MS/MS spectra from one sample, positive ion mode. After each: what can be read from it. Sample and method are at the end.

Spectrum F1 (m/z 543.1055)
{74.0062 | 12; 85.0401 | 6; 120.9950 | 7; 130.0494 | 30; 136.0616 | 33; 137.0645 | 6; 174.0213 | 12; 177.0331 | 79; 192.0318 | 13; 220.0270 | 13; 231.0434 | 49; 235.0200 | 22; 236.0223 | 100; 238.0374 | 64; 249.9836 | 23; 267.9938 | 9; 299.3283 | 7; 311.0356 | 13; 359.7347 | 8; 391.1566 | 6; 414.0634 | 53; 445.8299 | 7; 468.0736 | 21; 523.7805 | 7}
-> Neutral losses: C2H5NO2 to 468.0736, C5H7NO3 to 414.0634. Fragments with one fitting formula: 136.0616 C5H6N5+, 130.0494 C5H8NO3+, 85.0401 C3H5N2O+. Eluted at 0.4 min.

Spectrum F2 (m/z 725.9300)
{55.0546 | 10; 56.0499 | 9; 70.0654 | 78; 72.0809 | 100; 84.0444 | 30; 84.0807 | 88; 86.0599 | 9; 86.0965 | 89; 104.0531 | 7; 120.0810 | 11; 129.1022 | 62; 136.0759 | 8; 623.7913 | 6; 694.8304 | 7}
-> Fragments with one fitting formula: 136.0759 C8H10NO+, 129.1022 C6H13N2O+, 120.0810 C8H10N+, 86.0965 C5H12N+, 86.0599 C4H8NO+, 84.0807 C5H10N+, 84.0444 C4H6NO+, 72.0809 C4H10N+, 70.0654 C4H8N+, 56.0499 C3H6N+, 55.0546 C4H7+. Eluted at 4.0 min.

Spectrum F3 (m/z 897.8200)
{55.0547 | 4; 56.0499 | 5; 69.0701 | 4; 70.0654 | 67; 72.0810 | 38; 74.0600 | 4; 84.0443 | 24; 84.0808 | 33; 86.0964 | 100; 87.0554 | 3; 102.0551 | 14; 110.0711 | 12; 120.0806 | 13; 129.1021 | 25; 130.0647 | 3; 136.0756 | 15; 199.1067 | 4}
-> Fragments with one fitting formula: 136.0756 C8H10NO+, 129.1021 C6H13N2O+, 120.0806 C8H10N+, 110.0711 C5H8N3+, 102.0551 C4H8NO2+, 86.0964 C5H12N+, 84.0808 C5H10N+, 84.0443 C4H6NO+, 72.0810 C4H10N+, 70.0654 C4H8N+. Eluted at 4.3 min.

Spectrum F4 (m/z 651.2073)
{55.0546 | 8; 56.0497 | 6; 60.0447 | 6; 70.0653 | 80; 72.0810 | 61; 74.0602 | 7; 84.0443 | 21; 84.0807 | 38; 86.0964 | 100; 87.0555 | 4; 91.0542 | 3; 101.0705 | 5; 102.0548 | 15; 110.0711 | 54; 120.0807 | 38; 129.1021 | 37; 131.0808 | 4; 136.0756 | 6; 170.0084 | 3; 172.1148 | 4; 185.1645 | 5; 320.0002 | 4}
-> Fragments with one fitting formula: 136.0756 C8H10NO+, 129.1021 C6H13N2O+, 120.0807 C8H10N+, 110.0711 C5H8N3+, 102.0548 C4H8NO2+, 86.0964 C5H12N+, 84.0807 C5H10N+, 84.0443 C4H6NO+, 74.0602 C3H8NO+, 72.0810 C4H10N+, 70.0653 C4H8N+, 60.0447 C2H6NO+, 56.0497 C3H6N+, 55.0546 C4H7+. Eluted at 4.5 min.

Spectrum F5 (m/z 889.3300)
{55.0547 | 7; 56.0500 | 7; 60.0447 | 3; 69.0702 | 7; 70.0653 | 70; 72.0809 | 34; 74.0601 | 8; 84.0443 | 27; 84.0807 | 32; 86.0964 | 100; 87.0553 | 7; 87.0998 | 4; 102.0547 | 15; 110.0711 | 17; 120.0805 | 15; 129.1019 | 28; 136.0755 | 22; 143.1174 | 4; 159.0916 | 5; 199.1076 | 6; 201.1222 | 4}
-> Fragments with one fitting formula: 159.0916 C10H11N2+, 136.0755 C8H10NO+, 129.1019 C6H13N2O+, 120.0805 C8H10N+, 110.0711 C5H8N3+, 102.0547 C4H8NO2+, 87.0553 C3H7N2O+, 86.0964 C5H12N+, 84.0807 C5H10N+, 84.0443 C4H6NO+, 74.0601 C3H8NO+, 72.0809 C4H10N+, 70.0653 C4H8N+, 69.0702 C5H9+, 56.0500 C3H6N+, 55.0547 C4H7+. Eluted at 4.5 min.

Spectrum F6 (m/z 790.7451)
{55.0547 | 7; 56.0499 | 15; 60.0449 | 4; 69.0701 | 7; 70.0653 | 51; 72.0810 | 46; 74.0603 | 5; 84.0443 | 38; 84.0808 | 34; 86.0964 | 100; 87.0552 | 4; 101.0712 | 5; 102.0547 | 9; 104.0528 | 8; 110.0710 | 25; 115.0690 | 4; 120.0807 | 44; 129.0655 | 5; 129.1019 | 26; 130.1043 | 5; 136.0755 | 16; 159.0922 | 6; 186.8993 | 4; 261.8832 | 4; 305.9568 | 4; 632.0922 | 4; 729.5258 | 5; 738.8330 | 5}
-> Fragments with one fitting formula: 159.0922 C10H11N2+, 136.0755 C8H10NO+, 129.1019 C6H13N2O+, 120.0807 C8H10N+, 110.0710 C5H8N3+, 102.0547 C4H8NO2+, 101.0712 C4H9N2O+, 86.0964 C5H12N+, 84.0808 C5H10N+, 84.0443 C4H6NO+, 72.0810 C4H10N+, 70.0653 C4H8N+, 69.0701 C5H9+, 56.0499 C3H6N+, 55.0547 C4H7+. Eluted at 4.9 min.

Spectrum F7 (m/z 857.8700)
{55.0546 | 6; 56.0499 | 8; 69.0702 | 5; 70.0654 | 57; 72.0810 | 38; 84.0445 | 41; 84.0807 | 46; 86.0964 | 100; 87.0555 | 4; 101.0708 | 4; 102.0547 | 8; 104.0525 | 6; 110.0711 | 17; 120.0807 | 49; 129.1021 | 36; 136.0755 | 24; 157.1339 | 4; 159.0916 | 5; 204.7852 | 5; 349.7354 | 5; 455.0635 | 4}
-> Fragments with one fitting formula: 159.0916 C10H11N2+, 136.0755 C8H10NO+, 129.1021 C6H13N2O+, 120.0807 C8H10N+, 110.0711 C5H8N3+, 102.0547 C4H8NO2+, 86.0964 C5H12N+, 84.0807 C5H10N+, 84.0445 C4H6NO+, 72.0810 C4H10N+, 70.0654 C4H8N+, 69.0702 C5H9+, 56.0499 C3H6N+, 55.0546 C4H7+. Eluted at 5.0 min.

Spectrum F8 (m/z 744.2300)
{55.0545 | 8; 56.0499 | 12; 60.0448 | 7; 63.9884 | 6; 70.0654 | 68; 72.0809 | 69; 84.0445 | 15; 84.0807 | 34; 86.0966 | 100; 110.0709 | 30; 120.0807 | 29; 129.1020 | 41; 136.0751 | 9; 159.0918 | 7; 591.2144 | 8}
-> Fragments with one fitting formula: 159.0918 C10H11N2+, 129.1020 C6H13N2O+, 120.0807 C8H10N+, 110.0709 C5H8N3+, 86.0966 C5H12N+, 84.0807 C5H10N+, 84.0445 C4H6NO+, 72.0809 C4H10N+, 70.0654 C4H8N+, 60.0448 C2H6NO+, 56.0499 C3H6N+, 55.0545 C4H7+. Eluted at 5.2 min.

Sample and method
Sample origin: Mus musculus
Acquired on: Q Exactive
Preparation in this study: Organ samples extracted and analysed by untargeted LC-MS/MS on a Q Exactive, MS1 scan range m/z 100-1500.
Material: brain
Sex: female
Data set: ABX 3D Mouse Plates 22-28
Keywords: 3DMouse
